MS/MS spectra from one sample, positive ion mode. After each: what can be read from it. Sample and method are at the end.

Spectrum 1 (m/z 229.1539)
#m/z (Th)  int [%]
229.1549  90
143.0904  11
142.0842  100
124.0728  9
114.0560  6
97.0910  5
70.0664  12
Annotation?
Ion formula C11H21N2O3+; adduct and structure open. This scan alone may not settle the call. Some main peaks are unassigned, so the spectrum may be mixed. Retention time: 25 s.

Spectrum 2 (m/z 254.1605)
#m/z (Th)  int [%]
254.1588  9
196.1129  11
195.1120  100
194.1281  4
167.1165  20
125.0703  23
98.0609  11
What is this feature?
[M+H]+ of C11H19N5O2; a weak lead is Verpacamide A, NC(N)=NCCCC1NC(=O)C2CCCN2C1=O or something close to it. Retention time: 27 s.
Peak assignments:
  98.0609 C5H8NO+
  125.0703 C6H9N2O+
  167.1165 C7H13N5+•
  194.1281 C10H16N3O+ (CH4N2O lost)
  195.1120 C10H15N2O2+ (CH5N3 lost)
  254.1588 precursor
Possible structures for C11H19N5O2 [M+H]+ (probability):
  Verpacamide A, NC(N)=NCCCC1NC(=O)C2CCCN2C1=O 0.68
  other 0.32

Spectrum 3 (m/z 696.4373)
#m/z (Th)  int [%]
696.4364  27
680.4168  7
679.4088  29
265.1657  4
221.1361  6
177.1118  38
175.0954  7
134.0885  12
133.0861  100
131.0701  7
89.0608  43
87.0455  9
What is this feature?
Likely HO-PEG15-OH, OCCOCCOCCOCCOCCOCCOCCOCCOCCOCCOCCOCCOCCOCCOCCO (C30H62O16, [M+NH4]+). Likely class: Organooxygen compounds. Retention time: 243 s.
Peak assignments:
  89.0608 C4H9O2+ from *CCOCCO
  131.0701 C6H11O3+
  133.0861 C6H13O3+ from *CCOCCOCCO
  175.0954 C8H15O4+
  177.1118 C8H17O4+ from *CCOCCOCCOCCO
  265.1657 C12H25O6+ from *CCOCCOCCOCCOCCOCCO
  679.4088 C30H63O16+ (NH3 lost)
  696.4364 precursor
Possible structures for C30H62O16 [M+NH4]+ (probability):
  HO-PEG15-OH, OCCOCCOCCOCCOCCOCCOCCOCCOCCOCCOCCOCCOCCOCCOCCO 0.76
  other 0.24

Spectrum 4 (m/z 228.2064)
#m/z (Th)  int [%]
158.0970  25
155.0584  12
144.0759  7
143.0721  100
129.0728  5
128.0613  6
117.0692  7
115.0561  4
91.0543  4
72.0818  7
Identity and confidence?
By mass alone: 72.0818 C4H10N+. Formula: undetermined. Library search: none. Retention time: 249 s.

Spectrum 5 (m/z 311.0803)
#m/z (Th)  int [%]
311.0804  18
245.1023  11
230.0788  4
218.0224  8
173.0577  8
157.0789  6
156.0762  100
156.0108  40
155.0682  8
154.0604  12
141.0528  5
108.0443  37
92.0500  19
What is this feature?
Likely Sulfadimethoxine, COc1cc(NS(=O)(=O)c2ccc(N)cc2)nc(OC)n1 (C12H14N4O4S, [M+H]+). Retention time: 262 s.
Peak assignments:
  92.0500 C6H6N+ from *c1ccc(N)cc1
  108.0443 C6H6NO+
  154.0604 C6H8N3O2+ from *Nc1cc(OC)nc(OC)n1
  156.0108 C6H6NO2S+ from *S(=O)(=O)c1ccc(N)cc1
  156.0762 C6H10N3O2+ from *Nc1cc(OC)nc(OC)n1
  218.0224 C6H8N3O4S+ from *S(=O)(=O)Nc1cc(OC)nc(OC)n1
  245.1023 C12H13N4O2+ (H2O2S lost)
  311.0804 precursor
Possible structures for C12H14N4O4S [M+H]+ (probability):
  Sulfadimethoxine, COc1cc(NS(=O)(=O)c2ccc(N)cc2)nc(OC)n1 0.79
  sulphamoprine, COc1cc(OC)nc(NS(=O)(=O)c2ccc(N)cc2)n1 0.09
  Sulfadoxine, COc1ncnc(NS(=O)(=O)c2ccc(N)cc2)c1OC 0.05
  other 0.07

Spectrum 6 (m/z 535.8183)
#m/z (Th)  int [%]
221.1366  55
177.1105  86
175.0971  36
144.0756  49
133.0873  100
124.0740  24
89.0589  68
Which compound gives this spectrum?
By mass alone: 144.0756 C5H10N3O2+, 89.0589 C4H9O2+. Formula: undetermined. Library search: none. Retention time: 268 s.

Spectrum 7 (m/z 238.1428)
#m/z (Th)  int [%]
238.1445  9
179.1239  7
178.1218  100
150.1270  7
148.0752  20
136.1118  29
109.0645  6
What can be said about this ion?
Likely formula C13H19NO3 ([M+H]+, ion C13H20NO3+). Retention time: 330 s.
Peak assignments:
  109.0645 C7H9O+
  136.1118 C9H14N+
  148.0752 C9H10NO+ (C4H10O2 lost)
  150.1270 C10H16N+ (C3H4O3 lost)
  178.1218 C11H16NO+ (C2H4O2 lost)
  238.1445 precursor

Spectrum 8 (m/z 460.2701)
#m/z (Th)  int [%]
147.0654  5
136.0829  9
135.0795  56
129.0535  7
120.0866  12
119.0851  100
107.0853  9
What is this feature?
Ion formula probably C26H38NO6+. This scan alone may not settle the call. Retention time: 378 s.
Peak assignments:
  107.0853 C8H11+
  119.0851 C9H11+
  129.0535 C6H9O3+
  135.0795 C9H11O+
  147.0654 C6H11O4+

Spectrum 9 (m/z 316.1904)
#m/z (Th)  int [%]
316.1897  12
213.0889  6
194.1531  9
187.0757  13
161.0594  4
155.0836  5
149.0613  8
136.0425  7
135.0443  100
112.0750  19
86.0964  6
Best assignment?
Likely piperettine, O=C(CCCCC=Cc1ccc2c(c1)OCO2)N1CCCCC1 (C19H25NO3, [M+H]+). Retention time: 401 s.
Peak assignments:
  86.0964 C5H12N+ from *N1CCCCC1
  112.0750 C6H10NO+ from *C(=O)N1CCCCC1
  135.0443 C8H7O2+
  161.0594 C10H9O2+ from *CC=Cc1ccc2c(c1)OCO2
  187.0757 C12H11O2+
  194.1531 C12H20NO+ from *C=CCCCCC(=O)N1CCCCC1
  316.1897 precursor
Possible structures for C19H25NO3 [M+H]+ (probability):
  piperettine, O=C(CCCCC=Cc1ccc2c(c1)OCO2)N1CCCCC1 0.79
  other 0.21

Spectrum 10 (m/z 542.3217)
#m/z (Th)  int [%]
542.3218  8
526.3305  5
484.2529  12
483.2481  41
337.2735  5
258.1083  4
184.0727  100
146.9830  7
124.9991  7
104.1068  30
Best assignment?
Ion formula probably C26H50NNaO7P+. Retention time: 410 s.
Peak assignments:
  104.1068 C5H14NO+
  146.9830 C4H4O4P+
  483.2481 C23H41NaO7P+ (C3H9N lost)
  542.3218 precursor

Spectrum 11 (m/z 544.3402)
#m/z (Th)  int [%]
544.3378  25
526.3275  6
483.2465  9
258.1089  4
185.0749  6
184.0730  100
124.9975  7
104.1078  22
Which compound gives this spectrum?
Probably LPC 20:4, C28H50NO7P, as [M+H]+. Retention time: 411 s.
Peak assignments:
  104.1078 C5H14NO+
  184.0730 C5H15NO4P+
  258.1089 C8H21NO6P+
  526.3275 C28H49NO6P+ (H2O lost)
  544.3378 precursor

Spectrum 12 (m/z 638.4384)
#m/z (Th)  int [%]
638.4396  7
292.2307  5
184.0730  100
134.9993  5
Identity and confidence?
Likely formula C32H64NO9P ([M+H]+, ion C32H65NO9P+). Retention time: 456 s.
Peak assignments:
  184.0730 C5H15NO4P+
  638.4396 precursor
Possible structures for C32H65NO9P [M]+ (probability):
  CCCCCCCCCCCC(=O)OC(O)C(COP(=O)(O)OCC[N+](C)(C)C)OC(=O)CCCCCCCCCCC 0.05
  other 0.95

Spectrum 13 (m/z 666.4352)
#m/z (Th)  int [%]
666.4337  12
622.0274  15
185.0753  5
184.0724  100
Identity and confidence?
Tentatively the lipid PC 25:1;O2 (C33H64NO10P, [M+H]+). Retention time: 458 s.
Peak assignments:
  184.0724 C5H15NO4P+
  666.4337 precursor

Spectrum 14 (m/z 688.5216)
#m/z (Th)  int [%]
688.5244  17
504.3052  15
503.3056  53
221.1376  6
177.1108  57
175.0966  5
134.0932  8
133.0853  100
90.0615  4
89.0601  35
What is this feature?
Likely formula C34H70O12 ([M+NH4]+, ion C34H74NO12+). Likely class: Organooxygen compounds. Retention time: 463 s.
Peak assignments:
  89.0601 C4H9O2+
  133.0853 C6H13O3+
  175.0966 C8H15O4+
  177.1108 C8H17O4+
  221.1376 C10H21O5+
  503.3056 C22H47O12+
  688.5244 precursor

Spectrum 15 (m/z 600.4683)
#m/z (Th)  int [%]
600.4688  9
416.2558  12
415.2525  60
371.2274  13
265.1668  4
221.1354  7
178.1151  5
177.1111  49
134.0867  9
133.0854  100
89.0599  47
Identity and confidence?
[M+NH4]+ of C30H62O10; probably Polidocanol, CCCCCCCCCCCCOCCOCCOCCOCCOCCOCCOCCOCCOCCO or a near isomer. Retention time: 464 s.
Peak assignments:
  89.0599 C4H9O2+
  133.0854 C6H13O3+
  177.1111 C8H17O4+
  371.2274 C16H35O9+
  415.2525 C18H39O10+
  600.4688 precursor
Possible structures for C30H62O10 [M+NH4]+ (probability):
  Polidocanol, CCCCCCCCCCCCOCCOCCOCCOCCOCCOCCOCCOCCOCCO 0.73
  other 0.27

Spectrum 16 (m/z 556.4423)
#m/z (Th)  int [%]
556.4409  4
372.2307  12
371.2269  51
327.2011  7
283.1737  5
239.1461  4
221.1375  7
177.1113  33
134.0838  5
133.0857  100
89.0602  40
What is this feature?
[M+NH4]+ of C28H58O9; a weak lead is Octaethylene glycol monododecyl ether, CCCCCCCCCCCCOCCOCCOCCOCCOCCOCCOCCOCCO or something close to it. Likely class: Organooxygen compounds. Retention time: 465 s.
Peak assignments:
  89.0602 C4H9O2+
  133.0857 C6H13O3+
  177.1113 C8H17O4+
  221.1375 C10H21O5+
  283.1737 C12H27O7+
  327.2011 C14H31O8+
  371.2269 C16H35O9+
  556.4409 precursor
Possible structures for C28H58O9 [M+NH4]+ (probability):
  Octaethylene glycol monododecyl ether, CCCCCCCCCCCCOCCOCCOCCOCCOCCOCCOCCOCCO 0.65
  other 0.35

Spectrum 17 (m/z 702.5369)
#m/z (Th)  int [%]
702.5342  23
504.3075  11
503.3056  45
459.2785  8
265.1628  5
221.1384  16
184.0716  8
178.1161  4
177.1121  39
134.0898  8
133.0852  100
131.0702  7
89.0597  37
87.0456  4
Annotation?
Ion formula probably C35H76NO12+. Retention time: 484 s.
Peak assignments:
  89.0597 C4H9O2+
  131.0702 C6H11O3+
  133.0852 C6H13O3+
  177.1121 C8H17O4+
  221.1384 C10H21O5+
  265.1628 C12H25O6+
  459.2785 C20H43O11+
  503.3056 C22H47O12+
  702.5342 precursor
Possible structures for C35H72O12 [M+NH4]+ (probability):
  CCCCCCCCCCCCCOCCOCCOCCOCCOCCOCCOCCOCCOCCOCCOCCO 0.26
  CCCCCCCCCCCC(C)OCCOCCOCCOCCOCCOCCOCCOCCOCCOCCOCCO (in silico) 0.04
  other 0.70

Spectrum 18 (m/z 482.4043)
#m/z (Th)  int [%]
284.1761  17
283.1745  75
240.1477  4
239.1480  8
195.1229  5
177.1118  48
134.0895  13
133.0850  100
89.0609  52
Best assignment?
Likely formula C25H52O7 ([M+NH4]+, ion C25H56NO7+). Retention time: 489 s.
Peak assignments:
  195.1229 C8H19O5+
  239.1480 C10H23O6+
  283.1745 C12H27O7+
Possible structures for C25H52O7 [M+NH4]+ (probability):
  CCCCCCCCCCCCCOCCOCCOCCOCCOCCOCCO 0.24
  CCCCCCCCCCCC(C)OCCOCCOCCOCCOCCOCCO (in silico) 0.08
  other 0.68

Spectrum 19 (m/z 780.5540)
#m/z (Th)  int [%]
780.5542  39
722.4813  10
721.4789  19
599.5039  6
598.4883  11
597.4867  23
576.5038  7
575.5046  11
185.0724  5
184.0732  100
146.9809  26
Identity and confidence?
Ion formula probably C42H80NNaO8P+. Retention time: 499 s.
Peak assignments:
  146.9809 C2H5NaO4P+
  721.4789 C39H71NaO8P+ (C3H9N lost)
  722.4813 C39H72NaO8P+•
  780.5542 precursor

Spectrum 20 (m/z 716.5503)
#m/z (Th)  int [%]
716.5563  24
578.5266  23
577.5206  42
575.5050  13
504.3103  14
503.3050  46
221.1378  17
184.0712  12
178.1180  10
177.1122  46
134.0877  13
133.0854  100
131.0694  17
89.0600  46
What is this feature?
Likely formula C36H74O12 ([M+NH4]+, ion C36H78NO12+). Retention time: 505 s.
Peak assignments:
  89.0600 C4H9O2+
  131.0694 C6H11O3+
  133.0854 C6H13O3+
  177.1122 C8H17O4+
  221.1378 C10H21O5+
  503.3050 C22H47O12+
  716.5563 precursor
Possible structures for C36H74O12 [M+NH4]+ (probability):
  CCCCCCCCCCCCCCOCCOCCOCCOCCOCCOCCOCCOCCOCCOCCOCCO 0.46
  other 0.54

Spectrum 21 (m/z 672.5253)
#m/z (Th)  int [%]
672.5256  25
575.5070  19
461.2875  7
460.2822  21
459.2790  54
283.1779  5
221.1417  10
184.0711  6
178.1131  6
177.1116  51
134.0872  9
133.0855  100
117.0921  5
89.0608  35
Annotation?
Likely formula C34H70O11 ([M+NH4]+, ion C34H74NO11+). This scan alone may not settle the call. Retention time: 506 s.
Peak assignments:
  89.0608 C4H9O2+
  133.0855 C6H13O3+
  177.1116 C8H17O4+
  459.2790 C20H43O11+
  672.5256 precursor
Possible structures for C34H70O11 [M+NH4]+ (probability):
  CCCCCCCCCCCCCCOCCOCCOCCOCCOCCOCCOCCOCCOCCOCCO 0.35
  other 0.65

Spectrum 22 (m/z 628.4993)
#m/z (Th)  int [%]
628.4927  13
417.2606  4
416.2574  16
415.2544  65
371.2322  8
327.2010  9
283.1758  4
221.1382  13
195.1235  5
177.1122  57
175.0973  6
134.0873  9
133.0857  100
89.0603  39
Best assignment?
Likely formula C32H66O10 ([M+NH4]+, ion C32H70NO10+). Retention time: 508 s.
Peak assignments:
  89.0603 C4H9O2+
  133.0857 C6H13O3+
  175.0973 C8H15O4+
  177.1122 C8H17O4+
  195.1235 C8H19O5+
  221.1382 C10H21O5+
  283.1758 C12H27O7+
  327.2010 C14H31O8+
  415.2544 C18H39O10+
  628.4927 precursor
Possible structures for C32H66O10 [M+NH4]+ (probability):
  CCCCCCCCCCCCCCOCCOCCOCCOCCOCCOCCOCCOCCOCCO 0.29
  CCCCCCCCCCCCC(C)OCCOCCOCCOCCOCCOCCOCCOCCOCCO (in silico) 0.04
  other 0.67

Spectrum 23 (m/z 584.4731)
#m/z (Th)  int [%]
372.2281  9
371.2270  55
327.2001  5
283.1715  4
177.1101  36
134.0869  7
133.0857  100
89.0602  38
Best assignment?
[M+NH4]+ of C30H62O9; a weak lead is CCCCCCCCCCCCCCOCCOCCOCCOCCOCCOCCOCCOCCO or something close to it. Likely class: Organooxygen compounds. Retention time: 509 s.
Peak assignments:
  89.0602 C4H9O2+
  133.0857 C6H13O3+
  327.2001 C14H31O8+
  371.2270 C16H35O9+
Possible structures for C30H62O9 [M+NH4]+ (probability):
  CCCCCCCCCCCCCCOCCOCCOCCOCCOCCOCCOCCOCCO 0.58
  other 0.42

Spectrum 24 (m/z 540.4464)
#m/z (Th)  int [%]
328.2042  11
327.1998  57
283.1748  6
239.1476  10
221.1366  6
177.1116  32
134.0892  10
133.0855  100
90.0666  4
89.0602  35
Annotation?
Likely formula C28H58O8 ([M+NH4]+, ion C28H62NO8+). Likely class: Organooxygen compounds. Retention time: 511 s.
Peak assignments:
  239.1476 C10H23O6+
  283.1748 C12H27O7+
  327.1998 C14H31O8+
Possible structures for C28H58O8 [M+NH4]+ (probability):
  CCCCCCCCCCCCCCOCCOCCOCCOCCOCCOCCOCCO 0.51
  CCCCCCCCCCCCC(C)OCCOCCOCCOCCOCCOCCOCCO (in silico) 0.03
  other 0.46

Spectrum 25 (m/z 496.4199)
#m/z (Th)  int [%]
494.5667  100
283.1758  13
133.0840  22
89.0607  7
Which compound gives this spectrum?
Ion formula probably C26H58NO7+. This scan alone may not settle the call. Some main peaks are unassigned, so the spectrum may be mixed. Retention time: 512 s.

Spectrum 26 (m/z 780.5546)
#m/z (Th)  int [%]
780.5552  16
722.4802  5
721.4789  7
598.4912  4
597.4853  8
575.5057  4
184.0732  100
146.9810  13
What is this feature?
Ion formula probably C42H80NNaO8P+. Likely class: Glycerophospholipids. Retention time: 530 s.
Peak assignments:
  146.9810 C2H5NaO4P+
  721.4789 C39H71NaO8P+ (C3H9N lost)
  780.5552 precursor

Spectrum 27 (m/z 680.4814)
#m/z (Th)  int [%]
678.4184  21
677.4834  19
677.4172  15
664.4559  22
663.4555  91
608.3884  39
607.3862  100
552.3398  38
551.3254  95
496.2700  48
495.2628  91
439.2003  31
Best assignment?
Ion formula probably C42H67NO4P+. Retention time: 711 s.
Peak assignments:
  439.2003 C26H32O4P+
  495.2628 C30H40O4P+
  496.2700 C30H41O4P+•
  551.3254 C34H48O4P+
  552.3398 C34H49O4P+•
  607.3862 C38H56O4P+ (C4H11N lost)
  663.4555 C42H64O4P+ (NH3 lost)

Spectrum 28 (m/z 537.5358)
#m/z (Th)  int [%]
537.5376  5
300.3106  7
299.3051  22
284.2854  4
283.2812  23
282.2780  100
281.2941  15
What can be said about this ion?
[M+H]+ of C34H68N2O2; a weak lead is N-[2-(hexadecanoylamino)ethyl]hexadecanamide, CCCCCCCCCCCCCCCC(=O)NCCNC(=O)CCCCCCCCCCCCCCC or something close to it. Likely class: Fatty Acyls. Retention time: 718 s.
Peak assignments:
  281.2941 C18H37N2+
  282.2780 C18H36NO+
  299.3051 C18H39N2O+
  537.5376 precursor
Possible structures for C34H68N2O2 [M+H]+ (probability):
  N-[2-(hexadecanoylamino)ethyl]hexadecanamide, CCCCCCCCCCCCCCCC(=O)NCCNC(=O)CCCCCCCCCCCCCCC 0.68
  other 0.32

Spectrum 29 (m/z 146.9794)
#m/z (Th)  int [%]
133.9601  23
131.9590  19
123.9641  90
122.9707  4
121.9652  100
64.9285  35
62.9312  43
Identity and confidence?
Reads as inorganic or metal-containing ion. Retention time: 788 s.

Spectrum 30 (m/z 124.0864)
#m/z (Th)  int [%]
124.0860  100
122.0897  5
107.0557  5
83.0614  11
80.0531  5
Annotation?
Ion formula C6H10N3+; adduct and structure open. Retention time: 790 s.

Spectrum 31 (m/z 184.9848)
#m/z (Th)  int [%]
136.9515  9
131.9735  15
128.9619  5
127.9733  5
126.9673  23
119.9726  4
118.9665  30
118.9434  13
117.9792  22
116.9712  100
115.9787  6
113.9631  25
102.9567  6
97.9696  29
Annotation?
Reads as inorganic or metal-containing ion. Retention time: 795 s.

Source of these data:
Source given for the study: food metagenome
Mass spectrometer: maXis
This injection: material: food; extract: ethanol-water; method: C18 reverse phase, positive ESI, maXis Impact HD
Study: GFOP - Food - Plate1-26;28
